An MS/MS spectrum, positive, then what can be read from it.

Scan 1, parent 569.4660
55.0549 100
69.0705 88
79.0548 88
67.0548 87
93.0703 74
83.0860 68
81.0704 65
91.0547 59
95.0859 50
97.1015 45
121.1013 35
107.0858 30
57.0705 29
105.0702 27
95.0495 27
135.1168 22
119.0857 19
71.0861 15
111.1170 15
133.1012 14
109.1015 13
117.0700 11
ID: Candidate ion formulas, none certain: C36H61N2O3+ (100% of fragment height). The first would be C36H60N2O3 as [M+H]+. Under C36H61N2O3+: main product ions: 135.1168 C10H15+, 133.1012 C10H13+, 121.1013 C9H13+, 119.0857 C9H11+, 117.0700 C9H9+, 111.1170 C8H15+, 109.1015 C8H13+, 107.0858 C8H11+, 105.0702 C8H9+, 97.1015 C7H13+, 95.0859 C7H11+, 95.0495 C6H7O+, 93.0703 C7H9+, 91.0547 C7H7+, 83.0860 C6H11+, 81.0704 C6H9+, 79.0548 C6H7+, 71.0861 C5H11+, 69.0705 C5H9+, 67.0548 C5H7+, 57.0705 C4H9+, 55.0549 C4H7+. RT 16.6 min.

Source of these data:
Organism or sample type: Arabidopsis thaliana
MS platform: Q Exactive
Time: 1 h after wounding
Setting: ambient light
Genotype: sulfotransferase 2a mutant
Treatment: wounding
Extract: methanol-water (1:1)
Material: leaves
Method: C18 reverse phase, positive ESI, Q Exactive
Study: Athaliana WT mutant 0-6h positive mode
MassIVE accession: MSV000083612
